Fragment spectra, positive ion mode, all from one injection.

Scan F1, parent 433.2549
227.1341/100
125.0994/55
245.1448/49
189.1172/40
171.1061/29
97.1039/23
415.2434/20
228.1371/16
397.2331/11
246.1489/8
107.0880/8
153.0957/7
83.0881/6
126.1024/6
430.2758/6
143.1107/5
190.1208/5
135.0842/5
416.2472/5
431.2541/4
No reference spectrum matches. No confident formula. Losses from the precursor: H2O to 415.2434, 2 H2O to 397.2331. Elutes at 4.8 min.

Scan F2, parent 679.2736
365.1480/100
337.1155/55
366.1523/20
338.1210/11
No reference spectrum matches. Tentative formulas, best first: C37H43O12+, score 0.15. Elutes at 8.4 min.

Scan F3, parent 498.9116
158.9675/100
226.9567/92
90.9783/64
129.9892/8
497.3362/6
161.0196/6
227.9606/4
Reads as inorganic or metal-containing ion. Confidence 0.80. Elutes at 10.4 min.

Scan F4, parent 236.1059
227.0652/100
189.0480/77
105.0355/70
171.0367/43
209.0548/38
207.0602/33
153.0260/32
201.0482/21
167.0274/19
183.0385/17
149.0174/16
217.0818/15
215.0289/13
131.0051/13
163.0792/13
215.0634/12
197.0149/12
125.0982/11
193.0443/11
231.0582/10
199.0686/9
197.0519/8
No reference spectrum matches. No confident formula. Fragments with one fitting formula: 125.0982 C8H13O+. Elutes at 4.8 min.

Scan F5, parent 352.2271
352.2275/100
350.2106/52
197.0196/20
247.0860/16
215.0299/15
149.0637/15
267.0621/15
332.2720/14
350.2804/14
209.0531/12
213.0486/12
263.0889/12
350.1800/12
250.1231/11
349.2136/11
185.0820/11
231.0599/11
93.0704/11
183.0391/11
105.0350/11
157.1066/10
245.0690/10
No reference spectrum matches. No confident formula. Elutes at 5.0 min.

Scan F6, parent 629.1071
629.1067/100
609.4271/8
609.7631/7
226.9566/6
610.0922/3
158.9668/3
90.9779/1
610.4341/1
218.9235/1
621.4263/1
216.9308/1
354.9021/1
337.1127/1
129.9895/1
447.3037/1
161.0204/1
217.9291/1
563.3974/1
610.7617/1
Reads as inorganic or metal-containing ion. This scan alone may not settle the call. Confidence 0.64. Elutes at 10.6 min.

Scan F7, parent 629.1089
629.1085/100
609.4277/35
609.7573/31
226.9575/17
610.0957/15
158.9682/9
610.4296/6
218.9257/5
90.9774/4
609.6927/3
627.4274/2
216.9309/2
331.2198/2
Reads as inorganic or metal-containing ion. This scan alone may not settle the call. Confidence 0.72. Elutes at 10.6 min.

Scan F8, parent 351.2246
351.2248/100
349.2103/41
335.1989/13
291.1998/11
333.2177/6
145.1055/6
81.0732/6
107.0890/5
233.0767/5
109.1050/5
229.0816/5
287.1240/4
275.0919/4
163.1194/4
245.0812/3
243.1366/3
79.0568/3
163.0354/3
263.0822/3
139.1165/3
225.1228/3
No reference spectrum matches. Tentative formulas, best first: C19H31N2O4+, score 0.23. Elutes at 5.4 min.

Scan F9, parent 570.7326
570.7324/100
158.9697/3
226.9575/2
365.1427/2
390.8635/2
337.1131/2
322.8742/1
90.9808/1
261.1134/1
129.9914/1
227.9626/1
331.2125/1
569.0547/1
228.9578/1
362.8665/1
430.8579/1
Reads as inorganic or metal-containing ion. Confidence 0.80. Elutes at 10.0 min.

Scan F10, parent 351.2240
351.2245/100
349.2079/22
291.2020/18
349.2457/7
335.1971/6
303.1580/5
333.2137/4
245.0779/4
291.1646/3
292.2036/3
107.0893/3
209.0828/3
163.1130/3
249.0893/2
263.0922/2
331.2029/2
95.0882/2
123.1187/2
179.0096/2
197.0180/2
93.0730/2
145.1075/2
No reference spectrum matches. No confident formula. Losses from the precursor: H2O to 333.2137, C2H4O2 to 291.2020. Fragments with one fitting formula: 123.1187 C9H15+. Elutes at 5.5 min.

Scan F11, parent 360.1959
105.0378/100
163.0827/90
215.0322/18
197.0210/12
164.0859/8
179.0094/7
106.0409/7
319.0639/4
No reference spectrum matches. Tentative formulas, best first: C16H30N3O4S+, score 0.09. Elutes at 6.8 min.

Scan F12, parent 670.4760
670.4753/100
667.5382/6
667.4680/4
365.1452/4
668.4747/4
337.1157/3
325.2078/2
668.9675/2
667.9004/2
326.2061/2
Ion formula probably C35H70NNaO7P+. Another ion of the same compound would help confirm this. Elutes at 8.7 min.

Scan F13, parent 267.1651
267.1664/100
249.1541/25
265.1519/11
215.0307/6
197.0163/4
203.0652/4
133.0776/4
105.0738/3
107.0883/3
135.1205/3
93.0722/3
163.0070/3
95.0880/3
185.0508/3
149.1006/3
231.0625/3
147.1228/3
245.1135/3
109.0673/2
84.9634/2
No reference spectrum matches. No confident formula. Losses from the precursor: H2O to 249.1541, C5H8O4 to 135.1205. Elutes at 5.5 min.

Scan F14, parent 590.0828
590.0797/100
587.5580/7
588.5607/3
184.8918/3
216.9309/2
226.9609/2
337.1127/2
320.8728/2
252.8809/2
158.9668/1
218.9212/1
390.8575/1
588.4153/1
Reads as inorganic or metal-containing ion. Confidence 0.80. Elutes at 10.2 min.

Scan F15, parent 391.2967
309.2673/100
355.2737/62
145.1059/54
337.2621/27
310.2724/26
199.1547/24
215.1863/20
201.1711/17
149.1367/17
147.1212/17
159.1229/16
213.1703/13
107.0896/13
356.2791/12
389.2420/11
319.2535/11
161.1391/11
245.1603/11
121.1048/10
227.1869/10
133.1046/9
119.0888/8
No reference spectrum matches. No confident formula. Losses from the precursor: 2 H2O to 355.2737, 3 H2O to 337.2621. Fragments with one fitting formula: 161.1391 C6H17N4O+. Elutes at 5.6 min.

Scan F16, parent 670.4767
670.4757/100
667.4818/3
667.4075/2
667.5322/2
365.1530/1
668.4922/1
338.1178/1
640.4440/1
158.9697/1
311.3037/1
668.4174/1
Ion formula probably C35H70NNaO7P+. Another ion of the same compound would help confirm this. Elutes at 8.7 min.

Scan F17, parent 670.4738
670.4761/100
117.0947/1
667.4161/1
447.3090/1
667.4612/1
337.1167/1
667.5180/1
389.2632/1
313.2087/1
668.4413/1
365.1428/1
Ion formula probably C35H70NNaO7P+. Another ion of the same compound would help confirm this. Elutes at 8.7 min.

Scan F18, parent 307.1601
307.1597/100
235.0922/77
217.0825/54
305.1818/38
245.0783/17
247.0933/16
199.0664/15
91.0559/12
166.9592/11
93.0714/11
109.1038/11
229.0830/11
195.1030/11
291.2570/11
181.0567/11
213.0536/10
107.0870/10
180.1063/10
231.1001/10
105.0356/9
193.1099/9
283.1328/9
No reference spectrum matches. No confident formula. Fragments with one fitting formula: 107.0870 C8H11+, 93.0714 C7H9+. Elutes at 5.0 min.

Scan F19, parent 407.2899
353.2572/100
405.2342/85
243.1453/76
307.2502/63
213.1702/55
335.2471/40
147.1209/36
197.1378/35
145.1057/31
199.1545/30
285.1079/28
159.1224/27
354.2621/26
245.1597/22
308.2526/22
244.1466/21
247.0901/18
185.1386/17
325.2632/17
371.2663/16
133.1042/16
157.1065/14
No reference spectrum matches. No confident formula. Losses from the precursor: 2 H2O to 371.2663, 3 H2O to 353.2572. Elutes at 4.9 min.

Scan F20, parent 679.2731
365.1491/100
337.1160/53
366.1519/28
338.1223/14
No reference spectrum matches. Tentative formulas, best first: C37H43O12+, score 0.19. Elutes at 8.2 min.

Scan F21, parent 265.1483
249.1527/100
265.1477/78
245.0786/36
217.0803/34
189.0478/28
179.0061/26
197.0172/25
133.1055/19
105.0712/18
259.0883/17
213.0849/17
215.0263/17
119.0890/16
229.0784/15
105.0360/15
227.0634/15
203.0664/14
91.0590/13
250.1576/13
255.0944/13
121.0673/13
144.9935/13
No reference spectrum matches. No confident formula. Losses from the precursor: C5H8O4 to 133.1055, C6H10O4 to 119.0890. Elutes at 5.0 min.

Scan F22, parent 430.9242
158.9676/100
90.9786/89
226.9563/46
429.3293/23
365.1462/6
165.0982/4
Reads as inorganic or metal-containing ion. Confidence 0.80. Elutes at 10.2 min.

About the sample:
Source: Homo sapiens
Instrument: impact
Method: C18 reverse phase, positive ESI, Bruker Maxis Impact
Clinical group: healthy
Material: feces
Extract: methanol-water (1:1)
Dataset: SEED Grants - - Fecal
